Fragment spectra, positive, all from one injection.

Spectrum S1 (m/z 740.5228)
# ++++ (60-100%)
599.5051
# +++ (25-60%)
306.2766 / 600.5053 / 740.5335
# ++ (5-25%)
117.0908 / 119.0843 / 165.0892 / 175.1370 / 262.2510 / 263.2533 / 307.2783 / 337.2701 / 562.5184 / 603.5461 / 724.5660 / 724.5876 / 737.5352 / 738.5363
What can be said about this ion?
Best ion formula, uncertain: C41H75NO8P+. tR 12.6 min.

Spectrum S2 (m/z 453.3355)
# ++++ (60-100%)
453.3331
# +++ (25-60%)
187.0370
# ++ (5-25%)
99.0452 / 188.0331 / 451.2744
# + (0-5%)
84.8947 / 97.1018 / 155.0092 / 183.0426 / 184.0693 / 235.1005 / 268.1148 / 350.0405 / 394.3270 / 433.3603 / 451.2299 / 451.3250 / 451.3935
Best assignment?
Best ion formula, uncertain: C30H45O3+. tR 12.6 min.

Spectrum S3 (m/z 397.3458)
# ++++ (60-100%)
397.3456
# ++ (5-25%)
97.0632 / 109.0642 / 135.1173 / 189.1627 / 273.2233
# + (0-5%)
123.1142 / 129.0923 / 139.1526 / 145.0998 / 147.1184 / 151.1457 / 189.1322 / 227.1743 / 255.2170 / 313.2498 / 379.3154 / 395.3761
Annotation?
Best ion formula, uncertain: C28H45O+. tR 12.7 min.

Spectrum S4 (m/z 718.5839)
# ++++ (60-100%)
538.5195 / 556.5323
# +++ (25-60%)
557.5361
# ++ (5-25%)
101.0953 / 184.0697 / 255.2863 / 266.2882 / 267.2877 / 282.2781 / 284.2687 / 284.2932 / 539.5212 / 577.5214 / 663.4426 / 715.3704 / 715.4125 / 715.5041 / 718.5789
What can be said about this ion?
The ion is C40H80NO9+. This scan alone may not settle the call. tR 12.7 min.

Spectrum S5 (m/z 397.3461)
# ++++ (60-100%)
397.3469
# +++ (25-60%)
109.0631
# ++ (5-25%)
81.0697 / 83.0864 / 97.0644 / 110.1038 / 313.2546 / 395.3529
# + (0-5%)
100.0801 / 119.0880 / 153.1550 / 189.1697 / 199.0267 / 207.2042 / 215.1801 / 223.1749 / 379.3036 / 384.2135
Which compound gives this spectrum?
Best ion formula, uncertain: C28H45O+. This scan alone may not settle the call. tR 12.7 min.

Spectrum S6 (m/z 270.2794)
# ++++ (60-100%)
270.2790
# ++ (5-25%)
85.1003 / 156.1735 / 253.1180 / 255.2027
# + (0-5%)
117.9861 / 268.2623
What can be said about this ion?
Best ion formula, uncertain: C17H36NO+. This scan alone may not settle the call. tR 12.7 min.

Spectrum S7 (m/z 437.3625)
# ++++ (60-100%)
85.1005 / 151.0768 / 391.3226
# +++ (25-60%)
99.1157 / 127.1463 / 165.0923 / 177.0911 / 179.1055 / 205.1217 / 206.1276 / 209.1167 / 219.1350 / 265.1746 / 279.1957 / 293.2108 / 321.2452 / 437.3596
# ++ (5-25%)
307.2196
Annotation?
By mass alone: 85.1005 C6H13+. tR 12.7 min.

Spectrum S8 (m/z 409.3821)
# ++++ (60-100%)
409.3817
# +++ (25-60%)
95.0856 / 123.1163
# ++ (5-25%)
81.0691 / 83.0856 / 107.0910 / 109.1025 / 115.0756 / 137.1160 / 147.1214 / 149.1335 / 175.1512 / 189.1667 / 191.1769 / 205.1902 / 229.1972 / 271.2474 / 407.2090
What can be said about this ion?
Best ion formula, uncertain: C30H49+. tR 12.7 min.

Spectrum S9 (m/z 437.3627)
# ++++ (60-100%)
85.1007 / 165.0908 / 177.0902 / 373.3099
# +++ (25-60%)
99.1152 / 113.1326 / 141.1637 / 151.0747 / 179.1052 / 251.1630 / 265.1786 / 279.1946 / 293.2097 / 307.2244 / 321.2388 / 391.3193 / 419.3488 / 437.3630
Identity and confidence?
Best ion formula, uncertain: C27H49O4+. tR 12.7 min.
Fragment ions: m/z 437.3630 precursor; m/z 419.3488 C27H47O3+ (H2O lost); m/z 391.3193 C25H43O3+ (C2H6O lost); m/z 307.2244 C19H31O3+; m/z 293.2097 C18H29O3+; m/z 279.1946 C17H27O3+; m/z 265.1786 C16H25O3+; m/z 251.1630 C15H23O3+; m/z 179.1052 C11H15O2+; m/z 177.0902 C11H13O2+; m/z 165.0908 C10H13O2+; m/z 151.0747 C9H11O2+; m/z 141.1637 C10H21+; m/z 113.1326 C8H17+; m/z 85.1007 C6H13+

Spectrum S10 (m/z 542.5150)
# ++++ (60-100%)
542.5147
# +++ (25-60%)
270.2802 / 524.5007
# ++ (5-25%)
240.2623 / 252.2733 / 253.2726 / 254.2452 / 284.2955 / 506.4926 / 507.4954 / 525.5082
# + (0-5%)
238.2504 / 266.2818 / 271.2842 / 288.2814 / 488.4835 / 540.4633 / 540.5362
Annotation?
Best ion formula, uncertain: C33H68NO4+. This scan alone may not settle the call. tR 12.7 min.
Fragment ions: m/z 542.5147 precursor; m/z 524.5007 C33H66NO3+ (H2O lost); m/z 506.4926 C33H64NO2+ (2 H2O lost)

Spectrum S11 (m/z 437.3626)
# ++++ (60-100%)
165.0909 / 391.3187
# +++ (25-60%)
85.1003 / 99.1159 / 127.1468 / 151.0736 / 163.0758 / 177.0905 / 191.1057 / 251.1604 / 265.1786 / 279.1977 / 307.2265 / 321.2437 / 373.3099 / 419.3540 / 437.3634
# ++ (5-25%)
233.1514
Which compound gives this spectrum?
By mass alone: 99.1159 C7H15+, 85.1003 C6H13+. tR 12.7 min.

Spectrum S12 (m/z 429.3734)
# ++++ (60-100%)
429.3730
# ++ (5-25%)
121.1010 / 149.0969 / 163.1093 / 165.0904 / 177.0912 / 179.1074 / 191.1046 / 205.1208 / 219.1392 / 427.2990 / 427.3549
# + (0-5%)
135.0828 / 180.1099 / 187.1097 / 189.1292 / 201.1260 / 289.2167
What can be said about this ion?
The ion is C29H49O2+. This scan alone may not settle the call. tR 12.7 min.

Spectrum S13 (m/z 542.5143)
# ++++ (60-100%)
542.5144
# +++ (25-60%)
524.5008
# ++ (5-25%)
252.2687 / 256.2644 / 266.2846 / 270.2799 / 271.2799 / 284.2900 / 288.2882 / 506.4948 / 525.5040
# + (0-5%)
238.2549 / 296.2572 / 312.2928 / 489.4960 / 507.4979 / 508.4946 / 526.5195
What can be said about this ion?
The ion is C33H68NO4+. This scan alone may not settle the call. tR 12.7 min.

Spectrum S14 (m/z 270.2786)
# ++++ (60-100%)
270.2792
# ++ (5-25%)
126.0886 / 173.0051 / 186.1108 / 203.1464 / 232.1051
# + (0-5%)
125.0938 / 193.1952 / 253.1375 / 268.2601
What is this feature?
Best ion formula, uncertain: C17H36NO+. tR 12.7 min.

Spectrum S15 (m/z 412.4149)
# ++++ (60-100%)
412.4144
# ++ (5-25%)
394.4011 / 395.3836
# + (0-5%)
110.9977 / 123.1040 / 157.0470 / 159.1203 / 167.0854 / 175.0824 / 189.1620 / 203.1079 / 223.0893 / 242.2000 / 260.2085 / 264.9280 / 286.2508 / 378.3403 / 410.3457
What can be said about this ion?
By mass alone: 167.0854 C13H11+. tR 12.7 min.

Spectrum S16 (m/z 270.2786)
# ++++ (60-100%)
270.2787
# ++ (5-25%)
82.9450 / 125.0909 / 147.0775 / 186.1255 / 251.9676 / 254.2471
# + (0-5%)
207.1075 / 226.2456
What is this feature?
Best ion formula, uncertain: C17H36NO+. tR 12.8 min.

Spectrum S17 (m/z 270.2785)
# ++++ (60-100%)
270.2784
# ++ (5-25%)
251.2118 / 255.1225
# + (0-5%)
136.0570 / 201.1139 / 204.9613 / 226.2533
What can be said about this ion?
Best ion formula, uncertain: C17H36NO+. This scan alone may not settle the call. tR 12.8 min.

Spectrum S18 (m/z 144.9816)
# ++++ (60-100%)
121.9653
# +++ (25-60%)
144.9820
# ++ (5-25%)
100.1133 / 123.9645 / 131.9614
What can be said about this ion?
Likely inorganic or metal-containing ion. tR 12.8 min.

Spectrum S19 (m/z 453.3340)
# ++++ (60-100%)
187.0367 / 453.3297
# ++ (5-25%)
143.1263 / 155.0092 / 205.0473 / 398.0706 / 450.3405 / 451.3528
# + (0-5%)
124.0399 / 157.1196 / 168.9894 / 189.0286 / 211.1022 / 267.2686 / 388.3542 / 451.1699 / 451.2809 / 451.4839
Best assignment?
Best ion formula, uncertain: C28H46NaO3+. This ion alone may not settle the call. tR 12.8 min.
Fragment ions: m/z 453.3297 precursor; m/z 187.0367 C9H8NaO3+

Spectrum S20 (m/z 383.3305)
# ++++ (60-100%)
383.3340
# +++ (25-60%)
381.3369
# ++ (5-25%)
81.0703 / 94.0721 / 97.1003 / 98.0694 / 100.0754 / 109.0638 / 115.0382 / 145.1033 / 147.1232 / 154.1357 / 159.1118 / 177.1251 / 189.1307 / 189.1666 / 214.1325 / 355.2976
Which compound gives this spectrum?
Mass differences fit C2H4 to 355.2976. By mass alone: 159.1118 C7H15N2O2+, 147.1232 C5H15N4O+, 115.0382 C5H7O3+, 100.0754 C5H10NO+, 97.1003 C7H13+. tR 12.8 min.

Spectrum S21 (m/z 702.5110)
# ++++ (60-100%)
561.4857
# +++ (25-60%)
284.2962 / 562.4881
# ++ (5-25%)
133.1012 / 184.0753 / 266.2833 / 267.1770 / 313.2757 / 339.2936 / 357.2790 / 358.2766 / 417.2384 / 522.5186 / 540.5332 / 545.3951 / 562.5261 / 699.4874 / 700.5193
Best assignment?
No annotation. tR 12.8 min.

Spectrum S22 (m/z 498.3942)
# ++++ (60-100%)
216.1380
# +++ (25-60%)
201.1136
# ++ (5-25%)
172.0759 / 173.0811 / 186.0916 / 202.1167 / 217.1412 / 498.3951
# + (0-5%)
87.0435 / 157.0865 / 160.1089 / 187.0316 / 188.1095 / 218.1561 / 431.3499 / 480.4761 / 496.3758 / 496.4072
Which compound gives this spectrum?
Best ion formula, uncertain: C32H52NO3+. This scan alone may not settle the call. tR 12.9 min.
Fragment ions: m/z 498.3951 precursor; m/z 216.1380 C14H18NO+; m/z 201.1136 C13H15NO+•; m/z 172.0759 C11H10NO+

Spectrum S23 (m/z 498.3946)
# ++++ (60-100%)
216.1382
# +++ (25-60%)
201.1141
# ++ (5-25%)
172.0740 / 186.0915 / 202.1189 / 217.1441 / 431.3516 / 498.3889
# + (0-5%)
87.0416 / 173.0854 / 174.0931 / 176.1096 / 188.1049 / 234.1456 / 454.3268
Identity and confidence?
Best ion formula, uncertain: C32H52NO3+. This scan alone may not settle the call. tR 12.9 min.
Fragment ions: m/z 498.3889 precursor; m/z 431.3516 C28H47O3+ (C4H5N lost); m/z 216.1382 C14H18NO+; m/z 201.1141 C13H15NO+•; m/z 186.0915 C12H12NO+; m/z 172.0740 C11H10NO+

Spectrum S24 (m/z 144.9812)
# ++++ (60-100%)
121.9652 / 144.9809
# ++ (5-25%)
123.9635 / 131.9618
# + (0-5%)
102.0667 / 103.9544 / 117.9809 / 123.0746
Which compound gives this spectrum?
Likely inorganic or metal-containing ion. tR 12.9 min.

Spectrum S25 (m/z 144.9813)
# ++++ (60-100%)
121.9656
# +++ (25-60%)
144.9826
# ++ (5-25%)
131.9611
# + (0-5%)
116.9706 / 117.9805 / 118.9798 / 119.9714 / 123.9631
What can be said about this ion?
Likely inorganic or metal-containing ion. tR 12.9 min.

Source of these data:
Source: Mus musculus
MS platform: maXis
Health: autism spectrum disorder model
Dataset: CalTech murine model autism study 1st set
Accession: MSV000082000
